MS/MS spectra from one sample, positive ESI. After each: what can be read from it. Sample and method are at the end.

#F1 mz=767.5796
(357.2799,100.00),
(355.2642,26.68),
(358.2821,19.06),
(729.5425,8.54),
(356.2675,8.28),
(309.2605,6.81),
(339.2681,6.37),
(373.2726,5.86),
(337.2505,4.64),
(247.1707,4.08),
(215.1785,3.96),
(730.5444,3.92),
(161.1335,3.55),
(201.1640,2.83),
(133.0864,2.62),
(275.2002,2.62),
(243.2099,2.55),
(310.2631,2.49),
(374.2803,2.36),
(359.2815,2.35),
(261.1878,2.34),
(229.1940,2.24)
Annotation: [M+H]+ of C48H78O7; a weak lead is CC(CCC(=O)OC1CCC2(C)C(CCC3C2CC(O)C2(C)C(C(C)CCC(=O)O)CCC32)C1)C1CCC2C3CCC4CC(O)CCC4(C)C3CC(O)C12C or something close to it. Retention 8.5 min.
Peaks:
- 357.2799 C24H37O2+
- 355.2642 C24H35O2+
- 339.2681 C24H35O+
- 309.2605 C23H33+
- 247.1707 C16H23O2+
Possible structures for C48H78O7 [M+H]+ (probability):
- CC(CCC(=O)OC1CCC2(C)C(C1)CC(O)C1C2CCC2(C)C(C(C)CCC(=O)O)CCC12)C1CCC2C3C(O)CC4CC(O)CCC4(C)C3CCC12C 0.12
- CC(CCC(=O)OC1CCC2(C)C(CCC3C2CC(O)C2(C)C(C(C)CCC(=O)O)CCC32)C1)C1CCC2C3CCC4CC(O)CCC4(C)C3CC(O)C12C 0.08
- CC(CCC(=O)O)C1CCC2C3C(O)CC4CC(OC(=O)CCC(C)C5CCC6C7CCC8CC(O)CCC8(C)C7CC(O)C56C)CCC4(C)C3CCC12C 0.03
- CC(CCC(=O)OC1CCC2(C)C(C1)CC(O)C1C2CCC2(C)C(C(C)CCC(=O)O)CCC12)C1CCC2C3CC(O)C4CC(O)CCC4(C)C3CCC12C 0.03
- CC(CCC(=O)OC1CC2CC(O)CCC2(C)C2CCC3(C)C(C(C)CCC(=O)O)CCC3C12)C1CCC2C3C(O)CC4CC(O)CCC4(C)C3CCC12C 0.03
- not listed 0.71

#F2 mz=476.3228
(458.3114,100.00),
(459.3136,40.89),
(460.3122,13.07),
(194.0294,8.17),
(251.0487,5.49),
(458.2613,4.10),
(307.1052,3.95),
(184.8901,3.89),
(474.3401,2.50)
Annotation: Best ion formula, uncertain: C28H46NO3S+. Retention 8.7 min.
Peaks:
- 458.3114 C28H44NO2S+ (H2O lost)
- 194.0294 C9H8NO2S+

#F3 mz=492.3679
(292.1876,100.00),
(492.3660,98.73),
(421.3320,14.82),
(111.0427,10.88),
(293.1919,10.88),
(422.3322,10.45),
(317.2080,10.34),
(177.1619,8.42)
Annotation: Best ion formula, uncertain: C27H51NNaO5+. A better scan would help confirm this. Retention 8.6 min.

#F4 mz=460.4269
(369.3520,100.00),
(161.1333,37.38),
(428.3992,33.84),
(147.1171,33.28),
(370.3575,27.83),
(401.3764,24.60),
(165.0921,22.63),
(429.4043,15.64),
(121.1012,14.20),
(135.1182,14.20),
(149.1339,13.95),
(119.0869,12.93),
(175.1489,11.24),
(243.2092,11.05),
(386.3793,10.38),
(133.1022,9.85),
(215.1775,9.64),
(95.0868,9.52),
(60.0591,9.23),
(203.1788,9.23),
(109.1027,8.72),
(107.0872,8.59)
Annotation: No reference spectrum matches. No confident formula. By mass alone: 161.1333 C12H17+, 149.1339 C11H17+, 135.1182 C10H15+, 133.1022 C10H13+, 119.0869 C9H11+, 109.1027 C8H13+, 107.0872 C8H11+, 95.0868 C7H11+. Retention 8.1 min.

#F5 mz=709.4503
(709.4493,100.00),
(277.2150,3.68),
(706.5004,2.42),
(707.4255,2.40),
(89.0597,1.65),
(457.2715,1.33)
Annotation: Composition C37H66NaO11+; not identified further. Another ion of the same compound would help confirm this. Retention 7.9 min.

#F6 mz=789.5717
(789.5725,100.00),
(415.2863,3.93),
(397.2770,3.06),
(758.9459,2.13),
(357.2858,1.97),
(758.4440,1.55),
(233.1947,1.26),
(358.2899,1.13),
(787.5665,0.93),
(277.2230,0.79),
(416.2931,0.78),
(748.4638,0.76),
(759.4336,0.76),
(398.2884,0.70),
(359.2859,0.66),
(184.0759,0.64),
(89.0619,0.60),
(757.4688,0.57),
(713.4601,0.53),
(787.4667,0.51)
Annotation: Best ion formula, uncertain: C48H78NaO7+. A better scan would help confirm this. Retention 8.8 min.

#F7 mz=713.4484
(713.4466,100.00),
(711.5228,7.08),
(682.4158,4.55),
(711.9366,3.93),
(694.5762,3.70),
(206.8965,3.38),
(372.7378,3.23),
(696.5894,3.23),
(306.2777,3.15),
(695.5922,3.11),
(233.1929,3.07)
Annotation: Best ion formula, uncertain: C36H66NaO12+. Another ion of the same compound would help confirm this. Retention 8.7 min.

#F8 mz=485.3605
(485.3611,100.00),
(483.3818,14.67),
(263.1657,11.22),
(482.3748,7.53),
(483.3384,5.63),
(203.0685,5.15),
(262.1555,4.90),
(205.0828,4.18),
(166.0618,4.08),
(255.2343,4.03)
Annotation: Best ion formula, uncertain: C29H50NaO4+. Another ion of the same compound would help confirm this. Retention 8.2 min.

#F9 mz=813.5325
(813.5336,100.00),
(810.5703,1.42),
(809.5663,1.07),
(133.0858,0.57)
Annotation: Composition C42H78NaO13+; not identified further. Another ion of the same compound would help confirm this. Retention 7.7 min.

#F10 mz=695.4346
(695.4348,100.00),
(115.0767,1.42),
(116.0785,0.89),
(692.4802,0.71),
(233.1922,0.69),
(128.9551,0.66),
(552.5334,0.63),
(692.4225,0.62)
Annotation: Composition C36H64NaO11+; not identified further. Another ion of the same compound would help confirm this. Retention 7.7 min.

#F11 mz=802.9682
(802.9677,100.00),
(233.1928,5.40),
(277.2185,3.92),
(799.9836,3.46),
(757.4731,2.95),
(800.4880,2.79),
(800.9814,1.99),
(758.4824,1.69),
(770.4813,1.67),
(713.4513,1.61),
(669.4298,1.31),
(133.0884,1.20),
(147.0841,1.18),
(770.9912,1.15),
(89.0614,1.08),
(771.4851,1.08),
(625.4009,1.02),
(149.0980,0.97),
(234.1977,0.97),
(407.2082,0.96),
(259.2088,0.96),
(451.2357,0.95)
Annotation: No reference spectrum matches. No confident formula. By mass alone: 149.0980 C10H13O+, 89.0614 C4H9O2+. Often a marker: 89.0614 (polyethylene glycol unit); isomers are possible. Retention 8.8 min.

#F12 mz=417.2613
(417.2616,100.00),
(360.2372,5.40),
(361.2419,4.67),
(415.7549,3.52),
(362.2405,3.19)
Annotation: Best ion formula, uncertain: C23H38NaO5+. Retention 7.7 min.

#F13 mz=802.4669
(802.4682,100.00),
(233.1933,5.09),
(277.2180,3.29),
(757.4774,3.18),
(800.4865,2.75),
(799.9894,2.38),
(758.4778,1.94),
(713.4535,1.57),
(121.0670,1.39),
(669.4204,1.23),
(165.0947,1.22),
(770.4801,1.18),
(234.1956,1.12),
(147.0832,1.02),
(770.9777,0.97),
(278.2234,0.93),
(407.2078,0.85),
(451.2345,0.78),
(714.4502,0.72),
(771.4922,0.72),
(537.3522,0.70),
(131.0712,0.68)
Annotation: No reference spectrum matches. No confident formula. Losses from the precursor: CO2 to 758.4778. Retention 8.8 min.

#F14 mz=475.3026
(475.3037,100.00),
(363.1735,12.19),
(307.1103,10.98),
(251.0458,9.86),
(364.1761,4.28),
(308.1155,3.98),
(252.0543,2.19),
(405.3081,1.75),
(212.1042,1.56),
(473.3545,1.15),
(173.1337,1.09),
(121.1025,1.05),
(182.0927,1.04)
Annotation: C28H44O4P+; most likely C28H43O4P as [M+H]+. No structure assigned. Class: Organic phosphoric acids and derivatives. Retention 7.9 min.
Peaks:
- 475.3037 C28H44O4P+ precursor
- 363.1735 C20H28O4P+ (C8H16 lost)
- 307.1103 C16H20O4P+ (C12H24 lost)
- 252.0543 C12H13O4P+•
- 173.1337 C13H17+
- 121.1025 C9H13+
Possible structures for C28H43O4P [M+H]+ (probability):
- bis(2,4-ditert-butylphenyl) hydrogen phosphate, CC(C)(C)c1ccc(OP(=O)(O)Oc2ccc(C(C)(C)C)cc2C(C)(C)C)c(C(C)(C)C)c1 0.30
- bis(2,6-ditert-butylphenyl) hydrogen phosphate, CC(C)(C)c1cccc(C(C)(C)C)c1OP(=O)(O)Oc1c(C(C)(C)C)cccc1C(C)(C)C 0.07
- CC(C)(C)CC(C)(C)c1ccc(OP(=O)(O)Oc2ccc(C(C)(C)CC(C)(C)C)cc2)cc1 0.04
- bis(3,5-ditert-butylphenyl) hydrogen phosphate, CC(C)(C)c1cc(OP(=O)(O)Oc2cc(C(C)(C)C)cc(C(C)(C)C)c2)cc(C(C)(C)C)c1 0.03
- not listed 0.56

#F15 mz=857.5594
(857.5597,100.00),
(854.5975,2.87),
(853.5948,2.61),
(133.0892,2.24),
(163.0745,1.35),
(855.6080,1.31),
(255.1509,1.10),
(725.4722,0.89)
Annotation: Best ion formula, uncertain: C44H82NaO14+. Another ion of the same compound would help confirm this. Retention 7.7 min.

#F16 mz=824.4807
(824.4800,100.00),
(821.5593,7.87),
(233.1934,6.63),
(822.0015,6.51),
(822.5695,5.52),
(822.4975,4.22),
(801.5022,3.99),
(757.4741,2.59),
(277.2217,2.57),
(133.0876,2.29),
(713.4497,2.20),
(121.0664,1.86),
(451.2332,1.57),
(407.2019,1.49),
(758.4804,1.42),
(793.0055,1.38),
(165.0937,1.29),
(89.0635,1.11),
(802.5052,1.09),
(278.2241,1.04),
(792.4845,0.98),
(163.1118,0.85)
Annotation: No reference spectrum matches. No confident formula. By mass alone: 121.0664 C8H9O+. Retention 8.8 min.

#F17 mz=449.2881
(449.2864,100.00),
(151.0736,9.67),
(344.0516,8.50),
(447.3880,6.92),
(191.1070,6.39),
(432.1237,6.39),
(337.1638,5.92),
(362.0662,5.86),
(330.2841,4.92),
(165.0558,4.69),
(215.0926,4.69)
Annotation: Best ion formula, uncertain: C24H42NaO6+. Another ion of the same compound would help confirm this. Retention 8.2 min.

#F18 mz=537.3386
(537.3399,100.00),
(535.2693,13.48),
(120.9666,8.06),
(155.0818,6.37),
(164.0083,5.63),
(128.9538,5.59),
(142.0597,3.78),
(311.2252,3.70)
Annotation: Reads as siloxane background ion. A better scan would help confirm this. Retention 8.2 min.

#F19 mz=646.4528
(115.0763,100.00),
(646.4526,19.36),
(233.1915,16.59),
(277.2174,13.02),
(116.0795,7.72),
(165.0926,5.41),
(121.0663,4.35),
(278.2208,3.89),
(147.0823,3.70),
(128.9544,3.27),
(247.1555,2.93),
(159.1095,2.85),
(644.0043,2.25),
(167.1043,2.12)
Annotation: [M+NH4]+ of C34H60O10; best candidate, uncertain: CCCCCCCCc1ccc(OCCOCCOCCOCCOCCOCCOCCOCCOC(=O)CCC)cc1. Class: Benzene and substituted derivatives. Retention 7.7 min.
Peaks:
- 646.4526 C34H64NO10+ precursor
- 277.2174 C18H29O2+
- 233.1915 C16H25O+
- 165.0926 C10H13O2+
- 121.0663 C8H9O+
- 115.0763 C6H11O2+
Possible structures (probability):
- CCCCCCCCc1ccc(OCCOCCOCCOCCOCCOCCOCCOCCOC(=O)CCC)cc1 as [M+NH4]+ 0.69
- CCCCCCCCc1ccc(OCCOCCOCCOCCOCCOCCOCCOCCOCCOCCN)cc1 as [M+H]+ 0.05
- C=COCCOCCOCCOCCOCCOCCOCCOCCOCCOc1ccc(CCCCCCCC)cc1 as [M+NH4]+ 0.05
- not listed 0.21

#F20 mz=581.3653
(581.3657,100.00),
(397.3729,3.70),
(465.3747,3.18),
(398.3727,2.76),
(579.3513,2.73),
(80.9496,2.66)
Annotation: Best ion formula, uncertain: C30H54NaO9+. Another ion of the same compound would help confirm this. Retention 8.5 min.

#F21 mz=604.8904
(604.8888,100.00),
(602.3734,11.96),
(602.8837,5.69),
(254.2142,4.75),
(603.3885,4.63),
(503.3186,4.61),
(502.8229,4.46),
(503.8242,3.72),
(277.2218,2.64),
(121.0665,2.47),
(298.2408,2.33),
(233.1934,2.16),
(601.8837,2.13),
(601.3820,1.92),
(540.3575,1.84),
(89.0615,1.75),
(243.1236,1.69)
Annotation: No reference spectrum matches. No confident formula. By mass alone: 121.0665 C8H9O+, 89.0615 C4H9O2+. Retention 8.8 min.

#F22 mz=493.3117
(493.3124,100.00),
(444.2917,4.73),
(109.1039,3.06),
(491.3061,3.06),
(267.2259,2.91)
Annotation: Best ion formula, uncertain: C26H46NaO7+. Another ion of the same compound would help confirm this. Retention 8.4 min.

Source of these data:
Species: Homo sapiens
Instrument: maXis
Preparation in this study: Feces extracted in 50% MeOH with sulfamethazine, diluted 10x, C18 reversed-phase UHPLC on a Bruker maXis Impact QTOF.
Sample metadata: material: feces; treatment: with buffer; extract: 50% methanol; clinical group: HIV infection with opioid and methamphetamine addiction; method: C18 RP-UHPLC, Bruker maXis Impact
Title: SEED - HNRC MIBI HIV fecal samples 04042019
